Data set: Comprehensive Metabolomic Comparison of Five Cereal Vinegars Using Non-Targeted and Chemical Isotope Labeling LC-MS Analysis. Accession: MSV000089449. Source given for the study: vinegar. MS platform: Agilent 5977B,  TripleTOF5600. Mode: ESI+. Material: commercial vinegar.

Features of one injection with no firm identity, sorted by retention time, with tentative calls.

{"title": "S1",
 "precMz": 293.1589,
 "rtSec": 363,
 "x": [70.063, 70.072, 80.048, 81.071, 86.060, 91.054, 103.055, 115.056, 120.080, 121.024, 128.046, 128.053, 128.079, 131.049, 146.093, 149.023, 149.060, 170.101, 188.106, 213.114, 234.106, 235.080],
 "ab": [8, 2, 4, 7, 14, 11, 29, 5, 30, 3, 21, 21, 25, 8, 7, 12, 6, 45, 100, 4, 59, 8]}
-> Small ions: 103.055 C8H7+, 91.054 C7H7+, 86.060 C4H8NO+, 81.071 C6H9+. No confident formula. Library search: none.

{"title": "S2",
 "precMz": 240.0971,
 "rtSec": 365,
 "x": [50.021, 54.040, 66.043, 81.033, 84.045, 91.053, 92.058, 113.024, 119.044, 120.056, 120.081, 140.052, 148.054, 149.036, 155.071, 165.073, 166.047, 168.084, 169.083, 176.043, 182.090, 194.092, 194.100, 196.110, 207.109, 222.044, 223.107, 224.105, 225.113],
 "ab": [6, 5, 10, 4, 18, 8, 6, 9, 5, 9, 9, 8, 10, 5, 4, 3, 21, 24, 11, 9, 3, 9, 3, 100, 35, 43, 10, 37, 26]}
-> Small ions: 113.024 C5H5O3+, 84.045 C4H6NO+. Commonly read as 84.045 (glutamate or glutamine fragment), though other structures fit. No confident formula. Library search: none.

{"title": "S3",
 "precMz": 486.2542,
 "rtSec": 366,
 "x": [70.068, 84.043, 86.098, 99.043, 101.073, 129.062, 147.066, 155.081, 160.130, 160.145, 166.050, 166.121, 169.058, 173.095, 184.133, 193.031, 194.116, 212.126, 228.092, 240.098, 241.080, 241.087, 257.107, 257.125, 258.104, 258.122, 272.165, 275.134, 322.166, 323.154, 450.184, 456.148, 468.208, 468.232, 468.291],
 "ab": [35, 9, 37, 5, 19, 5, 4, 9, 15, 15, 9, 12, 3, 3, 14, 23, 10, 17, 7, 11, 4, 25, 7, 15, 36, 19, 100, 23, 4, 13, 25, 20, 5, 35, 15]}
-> Ion formula probably C21H36N5O8+. This spectrum alone may not be enough to confirm it. Estimated probability 0.51.
Assigned peaks: 275.134 C10H19N4O5+; 272.165 C17H22NO2+; 257.107 C18H13N2+; 241.087 C15H13O3+; 240.098 C10H14N3O4+; 212.126 C6H18N3O5+; 184.133 C10H18NO2+; 166.121 C8H14N4+•; 166.050 C8H8NO3+; 160.145 C7H18N3O+; 147.066 C6H11O4+; 99.043 C5H7O2+

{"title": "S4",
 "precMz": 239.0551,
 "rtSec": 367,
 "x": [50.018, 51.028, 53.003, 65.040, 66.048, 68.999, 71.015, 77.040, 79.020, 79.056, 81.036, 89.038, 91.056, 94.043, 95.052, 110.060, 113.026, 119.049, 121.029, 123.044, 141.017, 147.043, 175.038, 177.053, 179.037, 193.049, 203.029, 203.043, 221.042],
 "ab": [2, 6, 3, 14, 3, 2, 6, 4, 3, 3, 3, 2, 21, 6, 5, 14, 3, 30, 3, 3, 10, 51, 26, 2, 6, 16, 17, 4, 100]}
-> Ion formula C11H11O6+; adduct and structure open. This ion alone may not settle the call.

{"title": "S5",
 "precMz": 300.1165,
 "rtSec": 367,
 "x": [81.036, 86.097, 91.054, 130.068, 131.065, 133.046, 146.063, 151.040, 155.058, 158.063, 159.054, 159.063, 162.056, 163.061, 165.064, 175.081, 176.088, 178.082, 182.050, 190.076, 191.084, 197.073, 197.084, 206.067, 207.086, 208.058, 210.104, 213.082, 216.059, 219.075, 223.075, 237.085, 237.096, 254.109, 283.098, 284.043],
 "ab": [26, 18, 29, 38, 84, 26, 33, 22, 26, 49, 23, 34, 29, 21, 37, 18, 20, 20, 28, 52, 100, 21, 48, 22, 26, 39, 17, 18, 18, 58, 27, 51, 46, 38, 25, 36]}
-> Small ions: 91.054 C7H7+, 86.097 C5H12N+. Commonly read as 91.054 (benzyl or tropylium), 86.097 (leucine or isoleucine immonium), though other structures fit. No confident formula. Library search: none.

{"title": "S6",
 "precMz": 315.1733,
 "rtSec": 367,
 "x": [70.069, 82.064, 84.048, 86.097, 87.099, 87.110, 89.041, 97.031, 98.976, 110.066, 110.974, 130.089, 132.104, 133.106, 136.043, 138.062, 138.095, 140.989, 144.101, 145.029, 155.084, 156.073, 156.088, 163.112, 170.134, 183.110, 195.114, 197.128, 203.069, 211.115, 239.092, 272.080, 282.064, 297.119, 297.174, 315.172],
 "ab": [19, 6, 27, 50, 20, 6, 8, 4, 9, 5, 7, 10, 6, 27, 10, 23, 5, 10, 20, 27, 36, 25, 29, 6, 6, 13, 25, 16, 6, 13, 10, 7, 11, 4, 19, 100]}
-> Ion formula probably C14H24N3O5+. The selected precursor is its M+1 isotope peak.

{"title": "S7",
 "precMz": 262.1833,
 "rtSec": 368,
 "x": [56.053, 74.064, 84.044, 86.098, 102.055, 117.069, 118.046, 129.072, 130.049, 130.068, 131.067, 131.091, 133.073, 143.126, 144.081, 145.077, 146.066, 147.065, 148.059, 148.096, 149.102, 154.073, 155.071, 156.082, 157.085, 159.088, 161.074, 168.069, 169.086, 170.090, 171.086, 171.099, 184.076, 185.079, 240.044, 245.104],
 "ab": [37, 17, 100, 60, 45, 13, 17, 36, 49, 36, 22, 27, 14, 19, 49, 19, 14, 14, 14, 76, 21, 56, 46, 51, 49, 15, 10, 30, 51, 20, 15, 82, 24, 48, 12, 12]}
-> Small ions: 102.055 C4H8NO2+. No confident formula. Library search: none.

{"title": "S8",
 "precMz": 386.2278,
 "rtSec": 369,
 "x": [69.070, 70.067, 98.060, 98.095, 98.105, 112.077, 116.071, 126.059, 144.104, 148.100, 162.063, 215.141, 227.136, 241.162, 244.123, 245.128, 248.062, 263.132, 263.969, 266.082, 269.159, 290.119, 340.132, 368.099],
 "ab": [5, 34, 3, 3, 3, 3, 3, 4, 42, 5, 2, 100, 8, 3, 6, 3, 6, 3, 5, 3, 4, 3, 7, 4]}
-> Ion formula probably C18H32N3O6+. This scan alone may not settle the call.

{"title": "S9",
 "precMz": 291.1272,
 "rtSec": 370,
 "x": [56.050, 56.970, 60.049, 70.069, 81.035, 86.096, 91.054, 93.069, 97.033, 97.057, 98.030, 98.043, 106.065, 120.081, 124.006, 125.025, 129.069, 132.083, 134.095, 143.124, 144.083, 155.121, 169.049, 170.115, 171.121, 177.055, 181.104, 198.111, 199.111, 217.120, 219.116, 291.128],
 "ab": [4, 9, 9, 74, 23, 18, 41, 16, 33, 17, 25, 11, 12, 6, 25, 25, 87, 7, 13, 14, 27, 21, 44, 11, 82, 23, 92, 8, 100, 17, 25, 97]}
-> Ion formula probably C12H20NO7+. The selected precursor is its M+1 isotope peak.

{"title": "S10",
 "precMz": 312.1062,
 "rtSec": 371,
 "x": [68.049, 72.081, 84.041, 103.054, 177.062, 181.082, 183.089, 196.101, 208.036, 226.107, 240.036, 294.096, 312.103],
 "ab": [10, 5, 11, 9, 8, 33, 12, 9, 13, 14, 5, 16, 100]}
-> Neutral losses: H2O to 294.096, C3H2O3 to 226.107. Small ions: 103.054 C8H7+, 72.081 C4H10N+. No confident formula. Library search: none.

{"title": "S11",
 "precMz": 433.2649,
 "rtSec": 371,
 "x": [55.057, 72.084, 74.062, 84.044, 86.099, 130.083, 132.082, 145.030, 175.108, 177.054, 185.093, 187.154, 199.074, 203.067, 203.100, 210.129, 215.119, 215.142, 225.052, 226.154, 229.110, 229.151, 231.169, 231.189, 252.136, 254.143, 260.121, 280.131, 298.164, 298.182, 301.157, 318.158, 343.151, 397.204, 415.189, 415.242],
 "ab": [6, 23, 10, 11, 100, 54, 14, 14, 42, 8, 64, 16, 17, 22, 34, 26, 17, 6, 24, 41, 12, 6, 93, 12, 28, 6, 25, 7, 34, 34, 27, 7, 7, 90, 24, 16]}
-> Ion formula C19H37N4O7+; adduct and structure open. This scan alone may not settle the call.

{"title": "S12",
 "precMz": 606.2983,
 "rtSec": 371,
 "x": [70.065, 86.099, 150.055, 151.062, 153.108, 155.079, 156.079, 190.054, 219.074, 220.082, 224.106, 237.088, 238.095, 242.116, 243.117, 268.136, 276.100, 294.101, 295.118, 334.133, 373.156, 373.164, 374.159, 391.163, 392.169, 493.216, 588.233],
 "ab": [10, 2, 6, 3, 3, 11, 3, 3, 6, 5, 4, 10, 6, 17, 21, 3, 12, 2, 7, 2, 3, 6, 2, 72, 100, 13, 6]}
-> Ion C25H45N6O9S+, likely [M+H]+ of C25H44N6O9S; structure open. The selected precursor is its M+1 isotope peak. Estimated probability 0.70.

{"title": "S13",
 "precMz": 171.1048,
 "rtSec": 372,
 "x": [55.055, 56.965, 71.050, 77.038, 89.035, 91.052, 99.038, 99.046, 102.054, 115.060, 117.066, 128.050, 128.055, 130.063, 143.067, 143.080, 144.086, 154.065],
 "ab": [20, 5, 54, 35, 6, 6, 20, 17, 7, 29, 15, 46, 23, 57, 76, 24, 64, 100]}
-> Small ions: 128.050 C9H6N+. No confident formula. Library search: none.

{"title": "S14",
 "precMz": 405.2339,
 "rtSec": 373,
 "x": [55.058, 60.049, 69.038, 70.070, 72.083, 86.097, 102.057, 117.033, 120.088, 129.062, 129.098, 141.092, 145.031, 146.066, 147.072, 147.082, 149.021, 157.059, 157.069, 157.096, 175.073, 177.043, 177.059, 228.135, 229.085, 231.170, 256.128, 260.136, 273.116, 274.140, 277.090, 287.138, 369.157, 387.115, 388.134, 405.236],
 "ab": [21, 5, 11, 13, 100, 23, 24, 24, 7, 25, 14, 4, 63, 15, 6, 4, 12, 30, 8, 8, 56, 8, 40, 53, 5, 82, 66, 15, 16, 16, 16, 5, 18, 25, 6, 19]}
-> Ion formula probably C17H33N4O7+.

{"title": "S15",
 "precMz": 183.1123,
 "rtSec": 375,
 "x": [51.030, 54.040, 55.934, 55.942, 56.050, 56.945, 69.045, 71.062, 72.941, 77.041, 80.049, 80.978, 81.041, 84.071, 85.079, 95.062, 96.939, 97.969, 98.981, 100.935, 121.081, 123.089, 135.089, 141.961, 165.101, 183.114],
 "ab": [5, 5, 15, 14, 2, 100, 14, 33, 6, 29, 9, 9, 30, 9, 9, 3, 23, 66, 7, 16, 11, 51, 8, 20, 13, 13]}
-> Ion formula probably C9H15N2O2+. Much of the strong signal is not assigned to this ion.
